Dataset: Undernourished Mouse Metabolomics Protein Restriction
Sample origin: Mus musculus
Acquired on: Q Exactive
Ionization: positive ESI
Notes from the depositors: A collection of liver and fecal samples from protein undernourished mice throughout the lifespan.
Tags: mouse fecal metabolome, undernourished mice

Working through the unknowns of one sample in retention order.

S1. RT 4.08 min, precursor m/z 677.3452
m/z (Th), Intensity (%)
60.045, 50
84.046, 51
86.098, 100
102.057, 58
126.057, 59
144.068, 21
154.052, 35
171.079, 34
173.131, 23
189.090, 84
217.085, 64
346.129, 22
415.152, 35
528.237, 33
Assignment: Small ions: 60.045 C2H6NO+.

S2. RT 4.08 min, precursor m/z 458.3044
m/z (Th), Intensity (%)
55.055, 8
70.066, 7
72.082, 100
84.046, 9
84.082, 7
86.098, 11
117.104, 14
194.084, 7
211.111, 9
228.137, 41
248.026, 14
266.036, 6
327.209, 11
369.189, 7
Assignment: Small ions: 86.098 C5H12N+, 84.082 C5H10N+, 84.046 C4H6NO+, 72.082 C4H10N+, 70.066 C4H8N+, 55.055 C4H7+.

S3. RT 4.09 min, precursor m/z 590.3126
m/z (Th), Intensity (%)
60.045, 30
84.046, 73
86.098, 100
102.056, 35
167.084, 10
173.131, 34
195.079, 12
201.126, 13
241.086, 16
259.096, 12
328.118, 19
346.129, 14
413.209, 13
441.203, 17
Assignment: Small ions: 86.098 C5H12N+, 84.046 C4H6NO+, 60.045 C2H6NO+. Often a marker: 86.098 (leucine or isoleucine immonium), 84.046 (glutamate or glutamine fragment); isomers are possible.

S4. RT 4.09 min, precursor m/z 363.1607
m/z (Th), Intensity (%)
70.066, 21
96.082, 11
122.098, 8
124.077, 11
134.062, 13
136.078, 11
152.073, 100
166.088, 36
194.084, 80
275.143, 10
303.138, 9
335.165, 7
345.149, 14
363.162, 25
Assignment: Mass differences fit H2O to 345.149. Small ions: 70.066 C4H8N+. Often a marker: 70.066 (proline immonium); isomers are possible.

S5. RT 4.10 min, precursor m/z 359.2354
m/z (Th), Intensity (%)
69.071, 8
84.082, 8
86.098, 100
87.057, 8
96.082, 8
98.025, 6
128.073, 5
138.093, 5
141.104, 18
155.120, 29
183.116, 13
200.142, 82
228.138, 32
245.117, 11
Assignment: Small ions: 86.098 C5H12N+, 84.082 C5H10N+, 69.071 C5H9+. Often a marker: 86.098 (leucine or isoleucine immonium); isomers are possible.

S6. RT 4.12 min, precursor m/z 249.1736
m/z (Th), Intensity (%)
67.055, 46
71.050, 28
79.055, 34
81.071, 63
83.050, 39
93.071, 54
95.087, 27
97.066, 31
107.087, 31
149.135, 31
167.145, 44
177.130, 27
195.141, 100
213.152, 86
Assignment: Mass differences fit 2 H2O to 213.152, 3 H2O to 195.141. Small ions: 71.050 C4H7O+.

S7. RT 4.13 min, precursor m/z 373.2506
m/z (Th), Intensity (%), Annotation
83.061, 21, C4H7N2+
84.046, 24, C4H6NO+
84.082, 6, C5H10N+
86.098, 100, C5H12N+
101.073, 6, 
129.068, 4, 
132.104, 29, 
157.136, 8, 
196.147, 23, 
197.131, 12, C15H17+ (loss of C7H16N2O3)
214.158, 8, C15H20N+ (loss of C7H13NO3)
224.142, 8, C16H18N+ (loss of C6H15NO3)
242.153, 12, C16H20NO+ (loss of C6H13NO2)
355.238, 19, C22H31N2O2+ (loss of H2O)
Assignment: Tentative composition C22H33N2O3+.

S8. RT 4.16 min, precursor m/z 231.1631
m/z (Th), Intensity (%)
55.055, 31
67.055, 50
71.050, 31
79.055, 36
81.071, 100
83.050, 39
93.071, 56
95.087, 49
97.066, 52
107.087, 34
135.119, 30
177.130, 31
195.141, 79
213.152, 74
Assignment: Mass differences fit H2O to 213.152, 2 H2O to 195.141, 3 H2O to 177.130. Small ions: 81.071 C6H9+, 67.055 C5H7+, 55.055 C4H7+.

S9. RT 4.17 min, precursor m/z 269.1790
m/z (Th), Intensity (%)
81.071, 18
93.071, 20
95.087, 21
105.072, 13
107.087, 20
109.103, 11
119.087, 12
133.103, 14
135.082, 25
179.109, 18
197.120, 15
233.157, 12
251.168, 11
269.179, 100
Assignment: Mass differences fit H2O to 251.168, 2 H2O to 233.157. Small ions: 81.071 C6H9+.

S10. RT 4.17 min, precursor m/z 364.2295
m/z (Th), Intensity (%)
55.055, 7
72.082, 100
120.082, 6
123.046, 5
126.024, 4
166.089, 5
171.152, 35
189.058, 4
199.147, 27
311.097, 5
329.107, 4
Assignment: Small ions: 72.082 C4H10N+, 55.055 C4H7+.

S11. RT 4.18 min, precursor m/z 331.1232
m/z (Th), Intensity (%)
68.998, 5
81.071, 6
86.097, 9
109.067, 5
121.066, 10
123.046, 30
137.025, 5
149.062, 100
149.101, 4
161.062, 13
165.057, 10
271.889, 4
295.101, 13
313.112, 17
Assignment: Mass differences fit H2O to 313.112, 2 H2O to 295.101. Small ions: 86.097 C5H12N+, 81.071 C6H9+.

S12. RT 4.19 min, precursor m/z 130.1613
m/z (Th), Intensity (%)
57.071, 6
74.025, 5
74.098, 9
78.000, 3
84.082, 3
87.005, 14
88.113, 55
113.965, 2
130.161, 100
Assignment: Mass differences fit C3H6 to 88.113, C4H8 to 74.098. Small ions: 74.098 C4H12N+, 57.071 C4H9+.

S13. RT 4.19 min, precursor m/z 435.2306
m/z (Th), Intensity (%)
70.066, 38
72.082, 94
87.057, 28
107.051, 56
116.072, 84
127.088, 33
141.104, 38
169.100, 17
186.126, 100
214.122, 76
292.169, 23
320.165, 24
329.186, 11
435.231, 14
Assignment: Small ions: 72.082 C4H10N+, 70.066 C4H8N+. Often a marker: 70.066 (proline immonium); isomers are possible.

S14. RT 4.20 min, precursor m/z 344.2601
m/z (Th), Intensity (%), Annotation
55.055, 4, C4H7+
69.071, 4, C5H9+
72.082, 54, C4H10N+
86.098, 100, C5H12N+
185.168, 46, 
199.183, 4, 
213.163, 23, C16H21+ (loss of C6H13NO2)
245.190, 4, 
Assignment: Tentative composition C22H34NO2+. This spectrum alone may not be enough to confirm it.

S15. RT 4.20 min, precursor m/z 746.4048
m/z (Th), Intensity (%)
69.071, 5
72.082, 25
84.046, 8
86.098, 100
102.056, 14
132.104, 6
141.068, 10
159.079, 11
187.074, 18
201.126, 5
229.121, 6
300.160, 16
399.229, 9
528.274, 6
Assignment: Small ions: 86.098 C5H12N+, 84.046 C4H6NO+, 72.082 C4H10N+, 69.071 C5H9+. Often a marker: 86.098 (leucine or isoleucine immonium); isomers are possible.

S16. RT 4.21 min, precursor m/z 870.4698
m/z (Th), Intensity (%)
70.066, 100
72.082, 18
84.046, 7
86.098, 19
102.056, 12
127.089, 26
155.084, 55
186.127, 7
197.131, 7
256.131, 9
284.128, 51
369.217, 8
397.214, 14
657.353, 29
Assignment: Small ions: 86.098 C5H12N+, 84.046 C4H6NO+, 72.082 C4H10N+, 70.066 C4H8N+. Often a marker: 86.098 (leucine or isoleucine immonium), 70.066 (proline immonium); isomers are possible.

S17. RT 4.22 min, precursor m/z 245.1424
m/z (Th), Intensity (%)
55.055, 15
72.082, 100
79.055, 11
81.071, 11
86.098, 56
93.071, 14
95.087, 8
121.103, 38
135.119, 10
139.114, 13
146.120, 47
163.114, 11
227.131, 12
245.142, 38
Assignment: Mass differences fit H2O to 227.131. Small ions: 86.098 C5H12N+, 79.055 C6H7+, 72.082 C4H10N+, 55.055 C4H7+. Often a marker: 86.098 (leucine or isoleucine immonium); isomers are possible.

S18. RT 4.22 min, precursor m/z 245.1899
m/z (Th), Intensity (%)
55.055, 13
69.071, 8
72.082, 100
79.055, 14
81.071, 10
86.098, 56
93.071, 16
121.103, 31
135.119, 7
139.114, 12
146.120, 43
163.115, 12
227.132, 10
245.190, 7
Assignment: Small ions: 81.071 C6H9+, 79.055 C6H7+, 69.071 C5H9+, 55.055 C4H7+.

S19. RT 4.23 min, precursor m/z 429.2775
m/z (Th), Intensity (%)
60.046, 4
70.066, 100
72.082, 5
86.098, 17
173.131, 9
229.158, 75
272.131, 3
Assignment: Small ions: 86.098 C5H12N+, 70.066 C4H8N+. Often a marker: 86.098 (leucine or isoleucine immonium), 70.066 (proline immonium); isomers are possible.

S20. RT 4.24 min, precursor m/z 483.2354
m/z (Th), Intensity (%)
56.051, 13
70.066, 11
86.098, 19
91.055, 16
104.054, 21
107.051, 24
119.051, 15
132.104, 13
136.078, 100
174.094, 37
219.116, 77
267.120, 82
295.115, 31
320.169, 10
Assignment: Small ions: 91.055 C7H7+, 86.098 C5H12N+, 70.066 C4H8N+, 56.051 C3H6N+. Often a marker: 91.055 (benzyl or tropylium), 86.098 (leucine or isoleucine immonium); isomers are possible.

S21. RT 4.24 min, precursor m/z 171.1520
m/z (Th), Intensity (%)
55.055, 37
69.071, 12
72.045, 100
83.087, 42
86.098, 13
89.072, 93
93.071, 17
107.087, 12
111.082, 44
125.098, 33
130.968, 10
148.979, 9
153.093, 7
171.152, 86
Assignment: Small ions: 86.098 C5H12N+, 83.087 C6H11+, 72.045 C3H6NO+, 69.071 C5H9+, 55.055 C4H7+.

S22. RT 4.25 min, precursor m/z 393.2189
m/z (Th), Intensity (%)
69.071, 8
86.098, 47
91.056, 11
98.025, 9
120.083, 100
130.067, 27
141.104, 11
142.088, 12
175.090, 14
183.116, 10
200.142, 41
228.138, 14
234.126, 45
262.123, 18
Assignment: Tentative composition C24H29N2O3+. This ion alone may not settle the call.

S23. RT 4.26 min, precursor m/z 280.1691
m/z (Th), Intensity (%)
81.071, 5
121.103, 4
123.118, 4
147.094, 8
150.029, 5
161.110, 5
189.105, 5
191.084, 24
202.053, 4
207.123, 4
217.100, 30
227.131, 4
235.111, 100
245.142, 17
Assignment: Mass differences fit C2H7N to 235.111. Ranked ion formulas (unconfirmed): C19H22NO+ 0.81. The first would be C19H21NO as [M+H]+. Under C19H22NO+: fragment formulas: 235.111 C17H15O+, 217.100 C17H13+, 191.084 C15H11+, 81.071 C6H9+.

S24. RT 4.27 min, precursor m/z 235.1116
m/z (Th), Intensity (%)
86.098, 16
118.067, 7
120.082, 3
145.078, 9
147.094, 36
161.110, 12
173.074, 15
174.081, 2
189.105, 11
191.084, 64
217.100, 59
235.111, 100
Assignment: Mass differences fit H2O to 217.100, CH2O2 to 189.105, C2H2O3 to 161.110. Small ions: 86.098 C5H12N+. Often a marker: 86.098 (leucine or isoleucine immonium); isomers are possible.

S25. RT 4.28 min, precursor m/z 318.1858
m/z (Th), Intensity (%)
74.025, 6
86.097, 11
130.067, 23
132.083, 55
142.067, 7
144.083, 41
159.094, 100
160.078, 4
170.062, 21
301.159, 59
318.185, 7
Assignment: Mass differences fit NH3 to 301.159. Small ions: 86.097 C5H12N+, 74.025 C2H4NO2+.

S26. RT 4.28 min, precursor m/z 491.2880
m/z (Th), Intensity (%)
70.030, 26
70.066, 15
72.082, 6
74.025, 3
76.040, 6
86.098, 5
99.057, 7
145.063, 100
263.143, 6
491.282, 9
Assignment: Small ions: 76.040 C2H6NO2+, 72.082 C4H10N+, 70.066 C4H8N+, 70.030 C3H4NO+. Often a marker: 70.066 (proline immonium); isomers are possible.

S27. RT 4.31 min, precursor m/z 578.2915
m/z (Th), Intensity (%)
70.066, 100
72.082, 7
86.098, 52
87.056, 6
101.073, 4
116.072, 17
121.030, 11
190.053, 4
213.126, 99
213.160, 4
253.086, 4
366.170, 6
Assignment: Small ions: 87.056 C3H7N2O+, 72.082 C4H10N+, 70.066 C4H8N+. Often a marker: 70.066 (proline immonium); isomers are possible.

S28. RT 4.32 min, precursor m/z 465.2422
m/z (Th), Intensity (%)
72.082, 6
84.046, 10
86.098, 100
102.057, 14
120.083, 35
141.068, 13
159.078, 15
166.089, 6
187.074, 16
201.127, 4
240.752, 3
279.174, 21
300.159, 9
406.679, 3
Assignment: Small ions: 86.098 C5H12N+, 84.046 C4H6NO+, 72.082 C4H10N+. Often a marker: 86.098 (leucine or isoleucine immonium); isomers are possible.

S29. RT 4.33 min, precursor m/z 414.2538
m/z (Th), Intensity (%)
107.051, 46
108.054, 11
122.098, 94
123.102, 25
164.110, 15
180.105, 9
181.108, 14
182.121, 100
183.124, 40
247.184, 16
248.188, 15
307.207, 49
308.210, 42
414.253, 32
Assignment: Unknown.
